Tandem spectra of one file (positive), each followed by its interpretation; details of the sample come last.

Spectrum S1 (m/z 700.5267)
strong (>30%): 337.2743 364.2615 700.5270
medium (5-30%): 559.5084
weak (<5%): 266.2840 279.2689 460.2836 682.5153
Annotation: Tentatively the lipid PE O-34:3 (C39H74NO7P, [M+H]+). Retention 402 s.
Annotated peaks: 266.2840 C18H36N+ | 279.2689 C19H35O+ | 337.2743 C21H37O3+ | 364.2615 C18H39NO4P+ | 460.2836 C23H43NO6P+ | 559.5084 C37H67O3+ | 700.5270 C39H75NO7P+ precursor

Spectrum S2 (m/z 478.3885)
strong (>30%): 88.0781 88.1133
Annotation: Composition C29H52NO4+; not identified further. A better scan would help confirm this. Retention 450 s.
Annotated peaks: 88.1133 C5H14N+

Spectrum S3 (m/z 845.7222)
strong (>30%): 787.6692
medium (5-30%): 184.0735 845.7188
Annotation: Best ion formula, uncertain: C48H97N2O9+. This ion alone may not settle the call. Retention 462 s.
Annotated peaks: 184.0735 C9H12O4+• | 787.6692 C46H91O9+ | 845.7188 C48H97N2O9+ precursor

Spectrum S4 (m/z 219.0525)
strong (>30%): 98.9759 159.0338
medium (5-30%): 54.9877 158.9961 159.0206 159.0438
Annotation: Reads as metal adduct ion. Retention 466 s.

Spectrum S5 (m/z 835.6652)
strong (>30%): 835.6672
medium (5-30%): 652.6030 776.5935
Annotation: Lipid SM 42:2;O2 (C47H93N2O6P, [M+Na]+); chains and positions are not fixed. Retention 462 s.
Annotated peaks: 776.5935 C44H84NNaO6P+ | 835.6672 C47H93N2NaO6P+ precursor

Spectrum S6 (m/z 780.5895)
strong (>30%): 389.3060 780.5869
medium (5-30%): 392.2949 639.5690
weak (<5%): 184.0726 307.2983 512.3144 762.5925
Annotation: Tentatively the lipid PE O-40:5 (C45H82NO7P, [M+H]+). Retention 459 s.
Annotated peaks: 184.0726 C5H15NO4P+ | 389.3060 C25H41O3+ | 512.3144 C27H47NO6P+ | 639.5690 C43H75O3+ | 780.5869 C45H83NO7P+ precursor

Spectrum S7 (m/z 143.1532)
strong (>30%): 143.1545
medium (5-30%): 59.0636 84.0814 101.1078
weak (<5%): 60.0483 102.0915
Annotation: C8H19N2+; most likely C8H18N2 as [M+H]+. No structure assigned. Class: Organonitrogen compounds. Retention 466 s.
Annotated peaks: 84.0814 C5H10N+ | 101.1078 C5H13N2+ | 143.1545 C8H19N2+ precursor
Ranked candidates for C8H18N2 [M+H]+: N,N'-di(propan-2-yl)ethene-1,2-diamine, CC(C)NC=CNC(C)C: 6% | N,N'-di(propan-2-yl)ethanimidamide, CC(=NC(C)C)NC(C)C: 6% | other: 88%

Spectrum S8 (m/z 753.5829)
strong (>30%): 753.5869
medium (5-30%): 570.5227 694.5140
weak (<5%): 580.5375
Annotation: C41H83N2NaO6P+; most likely C41H83N2O6P as [M+Na]+. No structure assigned. Retention 389 s.
Annotated peaks: 694.5140 C38H74NNaO6P+ | 753.5869 C41H83N2NaO6P+ precursor

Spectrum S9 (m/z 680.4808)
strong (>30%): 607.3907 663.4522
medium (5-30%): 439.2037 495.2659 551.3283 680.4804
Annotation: [M+NH4]+ of C42H63O4P, probably Tris(2,4-di-tert-butylphenyl)phosphate, CC(C)(C)c1ccc(OP(=O)(Oc2ccc(C(C)(C)C)cc2C(C)(C)C)Oc2ccc(C(C)(C)C)cc2C(C)(C)C)c(C(C)(C)C)c1. Retention 453 s.
Annotated peaks: 439.2037 C26H32O4P+ | 495.2659 C30H40O4P+ | 551.3283 C34H48O4P+ | 607.3907 C38H56O4P+ | 663.4522 C42H64O4P+ | 680.4804 C42H67NO4P+ precursor
Ranked candidates for C42H63O4P [M+NH4]+: Tris(2,4-di-tert-butylphenyl)phosphate, CC(C)(C)c1ccc(OP(=O)(Oc2ccc(C(C)(C)C)cc2C(C)(C)C)Oc2ccc(C(C)(C)C)cc2C(C)(C)C)c(C(C)(C)C)c1: 73% | tris(3,5-ditert-butylphenyl) phosphate, CC(C)(C)c1cc(OP(=O)(Oc2cc(C(C)(C)C)cc(C(C)(C)C)c2)Oc2cc(C(C)(C)C)cc(C(C)(C)C)c2)cc(C(C)(C)C)c1: 4% | other: 23%

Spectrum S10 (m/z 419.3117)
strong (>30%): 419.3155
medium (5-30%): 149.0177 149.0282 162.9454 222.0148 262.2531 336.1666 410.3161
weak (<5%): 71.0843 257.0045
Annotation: Best ion formula, uncertain: C24H44NaO4+. A better scan would help confirm this. Retention 455 s.

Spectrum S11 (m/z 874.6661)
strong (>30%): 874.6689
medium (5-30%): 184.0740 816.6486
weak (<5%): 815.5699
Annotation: Best ion formula, uncertain: C52H93NO7P+. A better scan would help confirm this. Retention 467 s.
Annotated peaks: 184.0740 C5H15NO4P+ | 874.6689 C52H93NO7P+ precursor

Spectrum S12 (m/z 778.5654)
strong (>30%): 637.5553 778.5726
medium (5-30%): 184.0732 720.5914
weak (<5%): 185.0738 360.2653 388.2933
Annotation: Best ion formula, uncertain: C45H79NO7P+. What was isolated is the M+2 isotope of that ion. Retention 414 s.

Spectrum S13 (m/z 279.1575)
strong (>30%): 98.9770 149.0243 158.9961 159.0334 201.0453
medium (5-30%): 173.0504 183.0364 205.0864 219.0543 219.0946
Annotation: Reads as calcium adduct ion (CaC10H27N2O4+). Retention 452 s.

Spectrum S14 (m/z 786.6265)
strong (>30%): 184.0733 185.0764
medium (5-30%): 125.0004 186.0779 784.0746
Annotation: Best ion formula, uncertain: C45H87NO7P+. Retention 382 s.

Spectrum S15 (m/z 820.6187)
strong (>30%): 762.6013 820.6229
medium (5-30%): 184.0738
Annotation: Best ion formula, uncertain: C48H85NO7P+. What was isolated is the M+2 isotope of that ion. Retention 428 s.

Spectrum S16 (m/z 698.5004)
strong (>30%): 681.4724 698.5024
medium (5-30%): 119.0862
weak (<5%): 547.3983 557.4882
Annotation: Best ion formula, uncertain: C42H68NO7+. Retention 366 s.
Annotated peaks: 119.0862 C9H11+ | 681.4724 C42H65O7+ | 698.5024 C42H68NO7+ precursor
Ranked candidates for C42H64O7 [M+NH4]+: CCCCCCCCCCCCCCCCCC(=O)OCC(O)C1OC(c2ccc(C)c(C)c2)OC2COC(c3ccc(C)c(C)c3)OC21: 14% | other: 86%

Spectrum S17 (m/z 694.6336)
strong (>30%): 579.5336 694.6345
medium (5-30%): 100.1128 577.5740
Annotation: Best ion formula, uncertain: C43H84NO5+. Retention 474 s.
Annotated peaks: 100.1128 C6H14N+ | 577.5740 C42H73+ | 579.5336 C37H71O4+ | 694.6345 C43H84NO5+ precursor

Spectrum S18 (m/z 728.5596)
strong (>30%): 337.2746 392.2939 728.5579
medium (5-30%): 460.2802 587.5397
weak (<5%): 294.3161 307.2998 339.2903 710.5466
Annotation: Tentatively the lipid PE O-36:3 (C41H78NO7P, [M+H]+). Retention 435 s.
Annotated peaks: 294.3161 C20H40N+ | 307.2998 C21H39O+ | 337.2746 C21H37O3+ | 460.2802 C23H43NO6P+ | 587.5397 C39H71O3+ | 728.5579 C41H79NO7P+ precursor

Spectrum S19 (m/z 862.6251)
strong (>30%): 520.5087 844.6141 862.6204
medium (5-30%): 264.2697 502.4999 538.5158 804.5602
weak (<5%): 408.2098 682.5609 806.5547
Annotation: Tentatively the lipid Hex2Cer 34:1;O2 (C46H87NO13, [M+H]+). Retention 353 s.
Annotated peaks: 264.2697 C18H34N+ | 502.4999 C34H64NO+ | 520.5087 C34H66NO2+ | 682.5609 C40H76NO7+ | 804.5602 C43H80O13+• | 844.6141 C46H86NO12+ | 862.6204 C46H88NO13+ precursor

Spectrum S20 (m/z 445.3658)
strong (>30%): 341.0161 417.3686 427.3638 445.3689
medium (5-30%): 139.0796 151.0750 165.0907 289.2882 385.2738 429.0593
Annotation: Composition C29H49O3+; not identified further. A better scan would help confirm this. Retention 356 s.

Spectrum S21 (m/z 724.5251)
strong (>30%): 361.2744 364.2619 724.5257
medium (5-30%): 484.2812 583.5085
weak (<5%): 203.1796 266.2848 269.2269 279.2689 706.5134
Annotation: Tentatively the lipid PE O-36:5 (C41H74NO7P, [M+H]+). Retention 397 s.
Annotated peaks: 203.1796 C15H23+ | 266.2848 C18H36N+ | 269.2269 C20H29+ | 279.2689 C19H35O+ | 361.2744 C23H37O3+ | 484.2812 C25H43NO6P+ | 583.5085 C39H67O3+ | 724.5257 C41H75NO7P+ precursor

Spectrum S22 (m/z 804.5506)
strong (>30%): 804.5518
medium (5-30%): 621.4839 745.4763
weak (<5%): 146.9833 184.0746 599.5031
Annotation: C44H80NNaO8P+; most likely C44H80NO8P as [M+Na]+. No structure assigned. Class: Glycerophospholipids. Retention 360 s.
Annotated peaks: 745.4763 C41H71NaO8P+ | 804.5518 C44H80NNaO8P+ precursor

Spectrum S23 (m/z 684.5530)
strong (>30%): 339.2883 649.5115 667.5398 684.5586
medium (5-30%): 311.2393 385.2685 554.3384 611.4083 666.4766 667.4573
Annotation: Best ion formula, uncertain: C43H74NO5+. Retention 451 s.

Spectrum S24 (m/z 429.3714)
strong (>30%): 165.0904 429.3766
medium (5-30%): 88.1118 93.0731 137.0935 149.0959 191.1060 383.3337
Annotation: Composition C29H49O2+; not identified further. A better scan would help confirm this. Retention 447 s.
Annotated peaks: 149.0959 C10H13O+ | 165.0904 C10H13O2+ | 191.1060 C12H15O2+ | 383.3337 C27H43O+ | 429.3766 C29H49O2+ precursor

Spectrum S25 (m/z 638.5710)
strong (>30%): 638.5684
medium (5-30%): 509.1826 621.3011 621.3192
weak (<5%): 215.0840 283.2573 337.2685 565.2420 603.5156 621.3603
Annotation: Composition C39H76NO5+; not identified further. A better scan would help confirm this. Retention 453 s.

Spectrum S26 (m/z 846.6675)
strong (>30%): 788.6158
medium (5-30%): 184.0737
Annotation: Best ion formula, uncertain: C46H93N3O8P+. This ion alone may not settle the call. Retention 439 s.
Annotated peaks: 184.0737 C5H15NO4P+ | 788.6158 C44H87NO8P+

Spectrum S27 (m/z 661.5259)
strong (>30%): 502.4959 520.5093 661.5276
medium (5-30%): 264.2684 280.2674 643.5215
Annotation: Likely the lipid PE-Cer 34:1;O2 (C36H73N2O6P, [M+H]+). Retention 353 s.
Annotated peaks: 264.2684 C18H34N+ | 502.4959 C34H64NO+ | 520.5093 C34H66NO2+ | 643.5215 C36H72N2O5P+ | 661.5276 C36H74N2O6P+ precursor

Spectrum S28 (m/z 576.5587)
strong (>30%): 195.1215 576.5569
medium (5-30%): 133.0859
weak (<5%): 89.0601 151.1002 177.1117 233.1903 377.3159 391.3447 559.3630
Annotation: C34H74NO5+; most likely C34H70O5 as [M+NH4]+. No structure assigned. Retention 445 s.

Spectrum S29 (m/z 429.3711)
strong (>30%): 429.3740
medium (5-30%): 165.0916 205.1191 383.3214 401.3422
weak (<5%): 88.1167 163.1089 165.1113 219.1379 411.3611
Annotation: Composition C29H49O2+; not identified further. A better scan would help confirm this. Retention 476 s.

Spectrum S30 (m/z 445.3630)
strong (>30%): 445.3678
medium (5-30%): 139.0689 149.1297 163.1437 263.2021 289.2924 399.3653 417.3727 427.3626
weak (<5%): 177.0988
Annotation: Low-mass fragments fit 163.1437 C7H19N2O2+. No formula scored well. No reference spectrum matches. Retention 394 s.

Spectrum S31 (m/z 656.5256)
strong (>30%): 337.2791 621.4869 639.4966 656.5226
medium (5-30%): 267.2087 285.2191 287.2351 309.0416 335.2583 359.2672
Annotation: Best ion formula, uncertain: C41H70NO5+. Retention 410 s.
Annotated peaks: 335.2583 C21H35O3+ | 337.2791 C24H35N+• | 621.4869 C41H65O4+ | 639.4966 C41H67O5+ | 656.5226 C41H70NO5+ precursor

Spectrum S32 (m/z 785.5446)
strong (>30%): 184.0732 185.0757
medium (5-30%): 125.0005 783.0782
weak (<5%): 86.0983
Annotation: Best ion formula, uncertain: C42H78N2O9P+. Retention 382 s.
Annotated peaks: 125.0005 C2H6O4P+ | 184.0732 C5H15NO4P+

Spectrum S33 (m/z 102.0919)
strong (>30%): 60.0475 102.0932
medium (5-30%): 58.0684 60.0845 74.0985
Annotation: Best ion formula, uncertain: C5H12NO+. Retention 445 s.

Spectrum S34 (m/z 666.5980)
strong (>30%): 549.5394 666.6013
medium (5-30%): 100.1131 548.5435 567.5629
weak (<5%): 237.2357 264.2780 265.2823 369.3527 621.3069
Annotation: Best ion formula, uncertain: C41H80NO5+. A better scan would help confirm this. Retention 446 s.
Annotated peaks: 548.5435 C36H70NO2+ | 549.5394 C40H69+ | 666.6013 C41H80NO5+ precursor

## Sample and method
Run type: pooled QC
Method: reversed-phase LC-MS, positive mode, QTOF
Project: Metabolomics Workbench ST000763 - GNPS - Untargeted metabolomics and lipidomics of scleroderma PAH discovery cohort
